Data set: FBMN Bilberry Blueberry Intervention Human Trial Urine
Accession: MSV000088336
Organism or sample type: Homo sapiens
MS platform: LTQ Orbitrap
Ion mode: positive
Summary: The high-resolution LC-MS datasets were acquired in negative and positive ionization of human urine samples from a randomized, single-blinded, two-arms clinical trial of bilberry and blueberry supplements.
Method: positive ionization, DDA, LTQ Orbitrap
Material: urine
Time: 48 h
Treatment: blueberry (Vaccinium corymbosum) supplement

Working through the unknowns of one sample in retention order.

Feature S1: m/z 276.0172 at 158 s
{70.9210, 118};
{91.1047, 166};
{91.1089, 184};
{121.0280, 270} (C7H5O2+);
{143.0246, 143};
{190.0671, 148};
{190.1842, 125};
{196.0601, 999} (C9H10NO4+ loss of SO3);
{200.9852, 160} (C7H5O5S+ loss of C2H5NO2);
{258.0063, 275} (C9H8NO6S+ loss of H2O)
What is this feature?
C9H10NO7S+; most likely C9H9NO7S as [M+H]+. No structure assigned.
Ranked candidates for C9H9NO7S [M+H]+: 17% 4-Hydroxyhippuric acid sulfate, O=C(O)CNC(=O)c1cccc(OS(=O)(=O)O)c1; 83% none of these

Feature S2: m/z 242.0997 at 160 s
{91.0953, 167};
{91.1004, 157};
{91.1090, 159};
{91.1214, 183};
{91.1288, 158};
{112.0367, 296} (C3H7NNaO2+);
{153.0517, 699} (C6H10NaO3+ loss of C3H7NO2);
{190.1016, 175};
{190.2153, 162};
{224.0889, 999} (C9H15NNaO4+ loss of H2O)
Best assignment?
Tentatively pantothenic acid, CC(C)(CO)C(O)C(=O)NCCC(=O)O (C9H17NO5, [M+Na]+).
Ranked candidates for C9H17NO5 [M+Na]+: 57% pantothenic acid, CC(C)(CO)C(O)C(=O)NCCC(=O)O; 43% none of these

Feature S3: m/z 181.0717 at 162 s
{91.0877, 103};
{91.1043, 229};
{91.1201, 162};
{124.0497, 185} (C5H6N3O+ loss of C2H3NO);
{137.0817, 999} (C6H9N4+ loss of CO2);
{138.0658, 328} (C6H8N3O+ loss of HNCO);
{143.0249, 134};
{156.9700, 99};
{163.0609, 764} (C7H7N4O+ loss of H2O);
{181.0714, 429} (precursor)
What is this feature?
Tentatively Theobromine, Cn1cnc2c1c(=O)[nH]c(=O)n2C (C7H8N4O2, [M+H]+). A better scan would help confirm this.
Ranked candidates for C7H8N4O2 [M+H]+: 58% Theobromine, Cn1cnc2c1c(=O)[nH]c(=O)n2C; 42% none of these

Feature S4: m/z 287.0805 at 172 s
{91.0938, 44};
{91.1104, 44};
{91.1192, 74};
{177.0669, 999} (C7H14O3P+);
{190.0897, 52};
{190.1297, 51};
{190.1571, 59};
{190.2059, 67};
{199.8103, 41};
{262.8139, 43}
Which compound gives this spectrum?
Tentative composition C9H21O6P2+. A better scan would help confirm this.
Ranked candidates for C9H20O6P2 [M+H]+: 24% CCC1(COP(C)(=O)OC)COP(C)(=O)OC1; 76% none of these

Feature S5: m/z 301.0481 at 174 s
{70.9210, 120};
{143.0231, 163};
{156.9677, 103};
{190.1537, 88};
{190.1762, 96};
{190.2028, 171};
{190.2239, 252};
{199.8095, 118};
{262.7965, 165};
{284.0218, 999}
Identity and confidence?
Losses from the precursor: NH3 to 284.0218. Formula candidates: C11H13N2O6S+, score 0.77. The first would be C11H12N2O6S as [M+H]+.

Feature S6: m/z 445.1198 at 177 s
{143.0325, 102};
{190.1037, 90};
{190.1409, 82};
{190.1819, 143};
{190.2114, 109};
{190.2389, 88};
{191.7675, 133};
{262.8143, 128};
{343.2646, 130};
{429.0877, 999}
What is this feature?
Likely siloxane background ion. A better scan would help confirm this.

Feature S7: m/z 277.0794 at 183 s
{70.9210, 90};
{91.1124, 99};
{143.0318, 150} (C4H8NaO4+);
{190.1292, 109};
{190.1696, 92};
{190.2144, 111};
{199.8140, 85};
{235.1687, 309};
{260.0526, 999} (C11H11NNaO5+ loss of NH3);
{262.8178, 92}
Which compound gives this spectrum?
C11H14N2NaO5+; most likely C11H14N2O5 as [M+Na]+. No structure assigned. Class: Carboxylic acids and derivatives. Another ion of the same compound would help confirm this.

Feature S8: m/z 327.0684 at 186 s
{143.0282, 53};
{151.0362, 999} (C6H8NaO3+);
{174.9922, 50};
{190.1397, 81};
{190.1794, 52};
{190.2385, 61};
{199.0208, 295} (C6H8NaO6+);
{250.9995, 209};
{262.8138, 57};
{307.6671, 57}
Best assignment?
Tentative composition C12H16NaO9+. A better scan would help confirm this.

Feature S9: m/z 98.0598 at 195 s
{68.0491, 89} (C4H6N+ loss of CH2O);
{70.0648, 999} (C4H8N+ loss of CO);
{80.0492, 55} (C5H6N+ loss of H2O)
Best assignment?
Composition C5H8NO+; not identified further.
Ranked candidates: 30% Proline, O=C(O)C1CCCN1 as [M+H-H2O]+; 5% 5-methyl-6H-1,3-oxazine, CC1=CN=COC1 as [M+H]+; 65% none of these

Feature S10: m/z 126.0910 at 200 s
{70.9211, 50};
{84.0440, 194} (C4H6NO+ loss of C3H6);
{84.9590, 73};
{91.0926, 41};
{91.1006, 44};
{91.1111, 43};
{91.1176, 113};
{91.1265, 43};
{98.0596, 999} (C5H8NO+ loss of C2H4)
Identity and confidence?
Composition C7H12NO+; not identified further. A better scan would help confirm this.

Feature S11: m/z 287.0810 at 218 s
{91.1039, 59};
{91.1099, 75};
{91.1277, 73};
{177.0671, 999} (C7H14O3P+);
{190.0497, 55};
{190.1133, 69};
{190.1593, 56};
{190.2202, 54};
{191.7717, 62};
{262.8236, 68}
What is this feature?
Tentative composition C9H21O6P2+. A better scan would help confirm this.
Ranked candidates for C9H20O6P2 [M+H]+: 21% CCC1(COP(C)(=O)OC)COP(C)(=O)OC1; 79% none of these

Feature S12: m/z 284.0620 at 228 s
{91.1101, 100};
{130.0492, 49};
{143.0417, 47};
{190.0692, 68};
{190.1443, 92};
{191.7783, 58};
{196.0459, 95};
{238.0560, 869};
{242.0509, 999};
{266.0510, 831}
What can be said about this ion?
Losses from the precursor: H2O to 266.0510, C2H2O to 242.0509, CH2O2 to 238.0560.

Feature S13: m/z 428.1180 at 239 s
{143.0347, 125};
{177.0542, 999} (C10H9O3+);
{190.0831, 151};
{190.1037, 87};
{190.1603, 135};
{190.2448, 88};
{191.7698, 114};
{262.8315, 123};
{343.2895, 141};
{353.0865, 251} (C16H17O9+ loss of C2H5NO2)
What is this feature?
Tentative composition C18H22NO11+. A better scan would help confirm this.

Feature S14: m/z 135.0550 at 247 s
{78.0334, 195} (C5H4N+ loss of C2H3NO);
{91.0897, 68};
{91.1148, 70};
{91.1215, 73};
{93.0696, 58};
{96.0442, 61} (C5H6NO+ loss of C2HN);
{106.0282, 872} (C6H4NO+ loss of CH3N);
{107.0490, 55};
{107.0853, 73};
{124.0389, 999}
Identity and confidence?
C7H7N2O+; most likely C7H6N2O as [M+H]+. No structure assigned. A better scan would help confirm this.

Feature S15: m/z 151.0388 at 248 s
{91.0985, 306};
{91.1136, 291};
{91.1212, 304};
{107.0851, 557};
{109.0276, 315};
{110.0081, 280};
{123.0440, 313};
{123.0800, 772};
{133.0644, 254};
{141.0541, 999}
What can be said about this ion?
Tentative composition C8H7O3+. Much of the strong signal is not assigned to this ion.

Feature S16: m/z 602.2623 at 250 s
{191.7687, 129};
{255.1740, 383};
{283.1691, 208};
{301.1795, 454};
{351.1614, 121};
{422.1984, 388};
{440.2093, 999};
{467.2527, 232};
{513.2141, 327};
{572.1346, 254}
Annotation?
Losses from the precursor: C6H10O5 to 440.2093, C6H12O6 to 422.1984.

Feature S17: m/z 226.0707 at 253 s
{91.0850, 60};
{91.1000, 48};
{91.1093, 54};
{91.1159, 42};
{91.1289, 46};
{151.0385, 999} (C8H7O3+ loss of C2H5NO2);
{190.0367, 43};
{190.0714, 40};
{190.1262, 52};
{190.1818, 60}
Which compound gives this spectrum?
Tentative composition C10H12NO5+.

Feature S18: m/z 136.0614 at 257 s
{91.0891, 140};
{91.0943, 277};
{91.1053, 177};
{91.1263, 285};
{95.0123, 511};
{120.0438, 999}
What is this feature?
Tentative composition C5H6N5+. Much of the strong signal is not assigned to this ion.

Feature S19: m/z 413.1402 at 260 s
{143.0314, 133};
{190.0214, 108} (C5H6N2O6+•);
{190.0647, 94};
{190.0922, 113} (C5H12N5O3+);
{190.1266, 87};
{190.1364, 91};
{190.1815, 130};
{262.8076, 112};
{281.0986, 999} (C10H13N6O4+ (*n1cnc2c(NC(=O)NC(C(=O)O)C(C)O)ncnc21));
{343.2584, 107}
What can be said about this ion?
[M+H]+ of C15H20N6O8, probably N6-Threonylcarbamoyladenosine, CC(O)C(NC(=O)Nc1ncnc2c1ncn2C1OC(CO)C(O)C1O)C(=O)O.
Ranked candidates for C15H20N6O8 [M+H]+: 79% N6-Threonylcarbamoyladenosine, CC(O)C(NC(=O)Nc1ncnc2c1ncn2C1OC(CO)C(O)C1O)C(=O)O; 21% none of these

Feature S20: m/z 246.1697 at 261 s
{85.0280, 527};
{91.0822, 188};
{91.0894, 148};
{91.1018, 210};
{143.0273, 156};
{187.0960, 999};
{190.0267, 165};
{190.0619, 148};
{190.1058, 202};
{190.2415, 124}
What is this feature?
Composition C12H24NO4+; not identified further.

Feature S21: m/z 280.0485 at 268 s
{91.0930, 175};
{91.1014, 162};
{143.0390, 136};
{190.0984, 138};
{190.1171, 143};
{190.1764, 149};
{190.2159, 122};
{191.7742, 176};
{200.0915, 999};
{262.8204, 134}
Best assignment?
Losses from the precursor: SO3 to 200.0915.

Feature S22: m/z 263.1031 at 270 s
{91.0911, 89};
{91.1108, 73};
{91.1164, 103};
{116.0702, 619} (C5H10NO2+);
{120.0802, 226} (C8H10N+);
{190.1030, 81};
{190.1490, 74};
{191.7881, 82};
{217.0959, 85} (C12H13N2O2+ loss of CH2O2);
{245.0921, 999} (C13H13N2O3+ loss of H2O)
Annotation?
C13H15N2O4+; most likely C13H14N2O4 as [M+H]+. No structure assigned. A better scan would help confirm this.

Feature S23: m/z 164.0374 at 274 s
{91.1014, 59};
{118.0317, 91} (C4H8NOS+ loss of CH2O2);
{122.0266, 999} (C3H8NO2S+ loss of C2H2O);
{143.0313, 49};
{146.0264, 335} (C5H8NO2S+ loss of H2O)
What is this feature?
C5H10NO3S+; most likely C5H9NO3S as [M+H]+. No structure assigned. Class: Carboxylic acids and derivatives. A better scan would help confirm this.
Ranked candidates for C5H9NO3S [M+H]+: 34% N-acetyl-l-cysteine, CC(=O)NC(CS)C(=O)O; 66% none of these

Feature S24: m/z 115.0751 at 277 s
{69.0694, 999} (C5H9+ loss of CH2O2);
{70.9212, 48};
{73.0278, 66} (C3H5O2+ loss of C3H6);
{73.0646, 90} (C4H9O+ loss of C2H2O);
{87.0437, 122} (C4H7O2+ loss of C2H4);
{91.1010, 48};
{91.1093, 75};
{91.1213, 40};
{91.1282, 90};
{97.0643, 244} (C6H9O+ loss of H2O)
What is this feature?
C6H11O2+; most likely C6H10O2 as [M+H]+. No structure assigned. Class: Lactones.
Ranked candidates for C6H10O2 [M+H]+: 20% Caprolactone, O=C1CCCCCO1; 7% 5-Hexanolide, CC1CCCC(=O)O1; 5% Gamma-Caprolactone, CCC1CCC(=O)O1; 68% none of these

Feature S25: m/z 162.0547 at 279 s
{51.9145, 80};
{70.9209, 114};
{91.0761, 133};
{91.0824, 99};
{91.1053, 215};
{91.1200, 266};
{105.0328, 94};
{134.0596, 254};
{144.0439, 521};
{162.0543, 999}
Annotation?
C9H8NO2+; most likely C9H7NO2 as [M+H]+. No structure assigned.

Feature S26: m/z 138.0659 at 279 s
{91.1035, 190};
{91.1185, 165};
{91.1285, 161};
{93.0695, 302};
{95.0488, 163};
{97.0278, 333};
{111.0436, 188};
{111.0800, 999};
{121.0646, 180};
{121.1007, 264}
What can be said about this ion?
No annotation.

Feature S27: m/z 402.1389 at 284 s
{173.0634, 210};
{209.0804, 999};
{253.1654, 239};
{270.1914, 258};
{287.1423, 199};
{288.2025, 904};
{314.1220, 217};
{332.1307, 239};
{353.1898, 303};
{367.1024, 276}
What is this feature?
Tentative composition C17H24NO10+. Much of the strong signal is not assigned to this ion.

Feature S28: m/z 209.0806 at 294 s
{91.1153, 126};
{143.0265, 131};
{149.0591, 445} (C9H9O2+ loss of C2H4O2);
{190.0819, 102};
{190.1040, 123};
{190.1559, 126};
{190.1832, 105};
{190.2375, 132};
{191.0698, 999} (C11H11O3+ loss of H2O);
{199.8190, 102}
What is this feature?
C11H13O4+; most likely C11H12O4 as [M+H]+. No structure assigned.
Ranked candidates for C11H12O4 [M+H]+: 21% 3,4-Dimethoxycinnamic acid, COc1ccc(C=CC(=O)O)cc1OC; 79% none of these

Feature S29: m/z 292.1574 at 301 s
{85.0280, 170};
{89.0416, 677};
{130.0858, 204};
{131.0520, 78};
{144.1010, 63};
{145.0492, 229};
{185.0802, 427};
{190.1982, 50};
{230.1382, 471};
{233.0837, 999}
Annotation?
Losses from the precursor: C3H9N to 233.0837. Formula candidates: C13H26NO4S+, score 0.76. The first would be C13H25NO4S as [M+H]+. Under C13H26NO4S+: main product ions: 233.0837 C10H17O4S+, 230.1382 C11H20NO4+, 185.0802 C9H13O4+, 145.0492 C6H9O4+, 144.1010 C7H14NO2+, 131.0520 C6H11OS+, 130.0858 C6H12NO2+, 89.0416 C4H9S+, 85.0280 C4H5O2+.

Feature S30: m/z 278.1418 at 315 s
{91.0808, 67};
{91.0846, 63};
{91.0981, 75};
{91.1044, 74};
{190.0091, 66};
{190.0286, 56};
{190.1636, 62};
{190.2425, 53};
{261.1149, 999} (C12H21O4S+ loss of NH3);
{262.8198, 58}
What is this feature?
Tentative composition C12H24NO4S+.
